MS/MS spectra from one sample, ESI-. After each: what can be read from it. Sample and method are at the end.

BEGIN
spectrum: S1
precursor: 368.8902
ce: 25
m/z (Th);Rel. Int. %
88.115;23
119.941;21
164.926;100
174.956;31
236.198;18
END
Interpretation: Likely inorganic or metal-containing ion. Estimated probability 0.65. Retention time: 1377 s.

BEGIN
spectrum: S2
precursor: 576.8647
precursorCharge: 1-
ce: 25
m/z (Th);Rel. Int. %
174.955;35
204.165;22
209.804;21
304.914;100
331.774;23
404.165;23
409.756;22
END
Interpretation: Likely inorganic or metal-containing ion. Estimated probability 0.65. Retention time: 1378 s.

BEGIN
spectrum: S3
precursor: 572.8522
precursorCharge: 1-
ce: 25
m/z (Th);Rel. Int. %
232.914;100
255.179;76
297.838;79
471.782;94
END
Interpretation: Likely inorganic or metal-containing ion. Estimated probability 0.65. Retention time: 1379 s.

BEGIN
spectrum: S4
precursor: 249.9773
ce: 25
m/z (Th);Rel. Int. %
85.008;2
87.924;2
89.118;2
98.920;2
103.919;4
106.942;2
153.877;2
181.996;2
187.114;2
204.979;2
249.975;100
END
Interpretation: Likely inorganic or metal-containing ion. Estimated probability 0.65. Retention time: 1379 s.

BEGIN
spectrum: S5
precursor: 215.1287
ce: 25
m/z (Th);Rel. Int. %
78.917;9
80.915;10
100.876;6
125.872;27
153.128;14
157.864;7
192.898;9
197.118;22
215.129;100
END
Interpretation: Ion C11H19O4-, likely [M-H]- of C11H20O4; structure open. Retention time: 1380 s.

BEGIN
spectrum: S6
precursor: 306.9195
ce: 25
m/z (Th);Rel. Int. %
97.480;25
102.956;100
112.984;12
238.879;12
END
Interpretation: Reads as salt cluster ion (C4H4O8ClNa4-). A better scan would help confirm this. Estimated probability 0.95. Retention time: 1380 s.

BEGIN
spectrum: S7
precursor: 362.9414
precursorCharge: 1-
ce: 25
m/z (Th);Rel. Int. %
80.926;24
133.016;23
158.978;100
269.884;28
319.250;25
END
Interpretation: Likely inorganic or metal-containing ion. Estimated probability 0.65. Retention time: 1380 s.

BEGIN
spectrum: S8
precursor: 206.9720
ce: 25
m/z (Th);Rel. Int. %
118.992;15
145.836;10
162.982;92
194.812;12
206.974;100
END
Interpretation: Likely inorganic or metal-containing ion. Estimated probability 0.65. The spectrum may be mixed. Retention time: 1380 s.

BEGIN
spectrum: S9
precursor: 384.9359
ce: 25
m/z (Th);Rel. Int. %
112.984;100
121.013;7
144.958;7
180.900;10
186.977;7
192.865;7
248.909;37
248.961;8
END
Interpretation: Likely inorganic or metal-containing ion. A better scan would help confirm this. Estimated probability 0.78. Retention time: 1381 s.

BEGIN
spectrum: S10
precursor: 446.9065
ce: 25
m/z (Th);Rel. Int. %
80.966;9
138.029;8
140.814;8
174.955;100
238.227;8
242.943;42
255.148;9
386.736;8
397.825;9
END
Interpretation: Likely inorganic or metal-containing ion. Estimated probability 0.65. Retention time: 1381 s.

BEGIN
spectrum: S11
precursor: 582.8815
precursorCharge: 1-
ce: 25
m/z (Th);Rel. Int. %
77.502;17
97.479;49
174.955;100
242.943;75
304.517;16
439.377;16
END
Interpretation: Likely inorganic or metal-containing ion. A better scan would help confirm this. Estimated probability 0.78. Retention time: 1384 s.

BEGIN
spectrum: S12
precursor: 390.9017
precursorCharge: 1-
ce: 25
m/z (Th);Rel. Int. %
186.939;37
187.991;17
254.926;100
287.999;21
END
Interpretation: Likely inorganic or metal-containing ion. Estimated probability 0.65. Retention time: 1384 s.

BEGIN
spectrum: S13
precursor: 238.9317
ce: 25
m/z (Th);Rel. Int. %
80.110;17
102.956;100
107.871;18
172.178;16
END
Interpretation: Likely inorganic or metal-containing ion. Estimated probability 0.65. The spectrum may be mixed. Retention time: 1384 s.

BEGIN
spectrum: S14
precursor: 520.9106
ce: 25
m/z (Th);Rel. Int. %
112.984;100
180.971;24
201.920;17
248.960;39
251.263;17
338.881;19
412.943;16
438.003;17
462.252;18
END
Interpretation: Likely inorganic or metal-containing ion. Estimated probability 0.80. Retention time: 1385 s.

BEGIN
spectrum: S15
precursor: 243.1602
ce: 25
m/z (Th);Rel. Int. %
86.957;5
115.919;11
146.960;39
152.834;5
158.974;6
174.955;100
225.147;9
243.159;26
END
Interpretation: Tentative composition C13H23O4-. Some main peaks are unassigned, so the spectrum may be mixed. The spectrum may be mixed. Retention time: 1387 s.

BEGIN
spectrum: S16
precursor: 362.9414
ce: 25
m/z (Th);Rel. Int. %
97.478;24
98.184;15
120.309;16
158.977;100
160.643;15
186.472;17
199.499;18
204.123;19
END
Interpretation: Likely inorganic or metal-containing ion. A better scan would help confirm this. Estimated probability 0.78. Retention time: 1388 s.

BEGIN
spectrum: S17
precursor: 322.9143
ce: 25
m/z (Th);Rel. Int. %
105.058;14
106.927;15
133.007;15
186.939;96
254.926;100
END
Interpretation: Reads as salt cluster ion (C2H6O7F3Na2K2-). Estimated probability 0.97. Retention time: 1388 s.

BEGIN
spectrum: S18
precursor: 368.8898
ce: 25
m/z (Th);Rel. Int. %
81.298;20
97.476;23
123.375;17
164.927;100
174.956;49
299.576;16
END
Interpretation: Likely inorganic or metal-containing ion. A better scan would help confirm this. Estimated probability 0.78. Retention time: 1388 s.

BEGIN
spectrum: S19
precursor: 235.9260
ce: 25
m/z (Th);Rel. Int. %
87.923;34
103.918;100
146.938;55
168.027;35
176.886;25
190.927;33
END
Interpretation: Likely inorganic or metal-containing ion. Estimated probability 0.80. Retention time: 1389 s.

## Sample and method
Acquired on: Thermo Q Exactive Orbitrap
Method: negative ion mode
Run type: pooled QC
Run details: sample source: Renal cancer cells (RCC4) Factor Value[Ion; chromatography: Reversed phase; ACQUITY UPLC CSH C18 (150 x 2.1mm,1.7um); material: Renal cancer cells (RCC4)
Dataset: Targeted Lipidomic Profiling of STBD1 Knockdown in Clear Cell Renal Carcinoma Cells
